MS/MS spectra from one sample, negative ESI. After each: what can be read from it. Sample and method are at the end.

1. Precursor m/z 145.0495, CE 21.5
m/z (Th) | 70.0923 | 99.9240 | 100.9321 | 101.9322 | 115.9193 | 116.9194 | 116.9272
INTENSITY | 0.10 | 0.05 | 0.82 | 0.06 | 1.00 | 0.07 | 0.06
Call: Reads as inorganic or metal-containing ion. The spectrum may be mixed. Retention time: 126 s.

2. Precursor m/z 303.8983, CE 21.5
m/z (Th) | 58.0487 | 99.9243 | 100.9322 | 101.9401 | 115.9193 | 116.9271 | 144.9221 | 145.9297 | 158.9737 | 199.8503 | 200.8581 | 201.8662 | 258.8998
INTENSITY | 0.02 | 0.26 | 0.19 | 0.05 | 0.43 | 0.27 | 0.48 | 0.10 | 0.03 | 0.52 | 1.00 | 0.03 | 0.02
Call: Reads as inorganic or metal-containing ion. Retention time: 127 s.

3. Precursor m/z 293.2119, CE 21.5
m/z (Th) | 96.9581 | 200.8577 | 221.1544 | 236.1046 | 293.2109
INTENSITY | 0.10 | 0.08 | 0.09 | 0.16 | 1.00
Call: The ion is C18H29O3-. This scan alone may not settle the call. The spectrum may be mixed. Retention time: 127 s.

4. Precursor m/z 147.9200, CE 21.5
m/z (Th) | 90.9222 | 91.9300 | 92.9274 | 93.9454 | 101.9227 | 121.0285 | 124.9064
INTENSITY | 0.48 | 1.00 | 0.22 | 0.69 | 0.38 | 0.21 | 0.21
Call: Reads as inorganic or metal-containing ion. Retention time: 128 s.

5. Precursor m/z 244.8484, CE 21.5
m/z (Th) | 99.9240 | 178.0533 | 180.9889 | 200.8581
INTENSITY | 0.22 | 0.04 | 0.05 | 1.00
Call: Reads as inorganic or metal-containing ion. This scan alone may not settle the call. Retention time: 128 s.

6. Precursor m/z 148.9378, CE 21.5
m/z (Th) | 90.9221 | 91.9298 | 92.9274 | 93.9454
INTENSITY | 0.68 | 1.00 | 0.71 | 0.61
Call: Reads as inorganic or metal-containing ion. The spectrum may be mixed. Retention time: 128 s.

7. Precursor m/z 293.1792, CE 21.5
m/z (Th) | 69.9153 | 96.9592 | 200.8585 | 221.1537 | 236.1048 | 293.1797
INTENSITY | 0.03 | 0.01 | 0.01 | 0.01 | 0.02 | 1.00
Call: The ion is C14H29O4S-. Retention time: 128 s.

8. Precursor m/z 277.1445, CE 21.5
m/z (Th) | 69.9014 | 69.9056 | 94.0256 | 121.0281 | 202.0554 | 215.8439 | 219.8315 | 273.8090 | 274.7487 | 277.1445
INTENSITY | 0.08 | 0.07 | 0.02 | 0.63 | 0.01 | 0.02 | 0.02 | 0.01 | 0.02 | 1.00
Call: Ion formula probably C16H21O4-. Retention time: 129 s.

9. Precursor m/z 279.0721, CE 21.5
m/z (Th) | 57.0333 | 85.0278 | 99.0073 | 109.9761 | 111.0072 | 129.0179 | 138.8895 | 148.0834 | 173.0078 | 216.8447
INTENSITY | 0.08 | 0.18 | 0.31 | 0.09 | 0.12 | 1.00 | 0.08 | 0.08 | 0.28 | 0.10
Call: The ion is C10H15O9-. Retention time: 129 s.

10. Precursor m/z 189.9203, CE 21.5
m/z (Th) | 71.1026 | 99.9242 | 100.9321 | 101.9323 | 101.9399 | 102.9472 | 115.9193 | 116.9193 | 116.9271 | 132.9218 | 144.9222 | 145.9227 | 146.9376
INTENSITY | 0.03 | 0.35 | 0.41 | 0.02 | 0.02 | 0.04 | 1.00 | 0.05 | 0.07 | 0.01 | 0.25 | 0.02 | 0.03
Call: Reads as inorganic or metal-containing ion. Retention time: 129 s.

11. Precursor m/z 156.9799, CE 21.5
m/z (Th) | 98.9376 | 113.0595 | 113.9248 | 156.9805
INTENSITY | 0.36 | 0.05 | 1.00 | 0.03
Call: Reads as inorganic or metal-containing ion. Retention time: 129 s.

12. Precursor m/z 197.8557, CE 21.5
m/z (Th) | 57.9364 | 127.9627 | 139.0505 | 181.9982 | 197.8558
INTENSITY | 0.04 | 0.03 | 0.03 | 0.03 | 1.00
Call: Reads as inorganic or metal-containing ion. This scan alone may not settle the call. Retention time: 130 s.

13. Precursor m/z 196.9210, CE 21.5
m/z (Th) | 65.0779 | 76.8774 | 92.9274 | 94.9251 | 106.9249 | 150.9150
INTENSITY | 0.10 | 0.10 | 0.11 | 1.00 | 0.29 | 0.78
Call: Reads as inorganic or metal-containing ion. This scan alone may not settle the call. Retention time: 130 s.

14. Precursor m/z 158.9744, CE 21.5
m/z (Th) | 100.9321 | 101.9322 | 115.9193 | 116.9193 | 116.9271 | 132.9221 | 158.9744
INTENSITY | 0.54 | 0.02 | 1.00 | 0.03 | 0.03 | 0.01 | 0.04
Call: Reads as inorganic or metal-containing ion. Retention time: 131 s.

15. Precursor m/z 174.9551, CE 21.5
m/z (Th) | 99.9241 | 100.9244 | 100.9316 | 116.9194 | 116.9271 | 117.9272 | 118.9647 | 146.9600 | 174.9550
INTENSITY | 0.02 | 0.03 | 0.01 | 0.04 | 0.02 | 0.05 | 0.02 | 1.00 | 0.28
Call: Reads as inorganic or metal-containing ion. Retention time: 131 s.

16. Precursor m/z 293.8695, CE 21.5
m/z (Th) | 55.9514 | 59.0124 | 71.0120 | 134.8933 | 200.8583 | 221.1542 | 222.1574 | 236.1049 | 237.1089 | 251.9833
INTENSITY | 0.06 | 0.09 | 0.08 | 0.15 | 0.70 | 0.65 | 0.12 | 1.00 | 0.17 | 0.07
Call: Reads as inorganic or metal-containing ion. The spectrum may be mixed. Retention time: 131 s.

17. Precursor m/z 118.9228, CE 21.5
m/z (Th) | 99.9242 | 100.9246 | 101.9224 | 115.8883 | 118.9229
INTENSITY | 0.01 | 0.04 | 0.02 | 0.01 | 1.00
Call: Reads as inorganic or metal-containing ion. Retention time: 132 s.

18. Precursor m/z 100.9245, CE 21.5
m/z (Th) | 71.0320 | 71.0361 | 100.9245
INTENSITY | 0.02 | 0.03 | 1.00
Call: Reads as inorganic or metal-containing ion. This scan alone may not settle the call. The spectrum may be mixed. Retention time: 132 s.

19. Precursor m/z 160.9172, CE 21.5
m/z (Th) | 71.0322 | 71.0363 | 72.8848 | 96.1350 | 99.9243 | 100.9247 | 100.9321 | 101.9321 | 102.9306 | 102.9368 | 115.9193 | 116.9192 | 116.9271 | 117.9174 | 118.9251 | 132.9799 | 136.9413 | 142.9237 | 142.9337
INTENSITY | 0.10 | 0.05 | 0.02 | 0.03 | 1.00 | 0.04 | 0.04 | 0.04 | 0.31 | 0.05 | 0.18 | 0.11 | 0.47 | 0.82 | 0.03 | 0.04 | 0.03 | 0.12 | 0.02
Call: Reads as inorganic or metal-containing ion. The spectrum may be mixed. Retention time: 132 s.

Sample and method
Organism: Solanum lycopersicum
Instrument: Thermo Q Exactive Plus Orbitrap
Study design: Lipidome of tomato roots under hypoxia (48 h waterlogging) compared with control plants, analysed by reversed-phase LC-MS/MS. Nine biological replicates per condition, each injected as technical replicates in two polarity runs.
Sample metadata: treatment: hypoxia (48 h waterlogging); method: C30 reversed phase, negative mode; extract: isopropanol/chloroform/methanol lipid extraction; material: roots; strain: Moneymaker
Title: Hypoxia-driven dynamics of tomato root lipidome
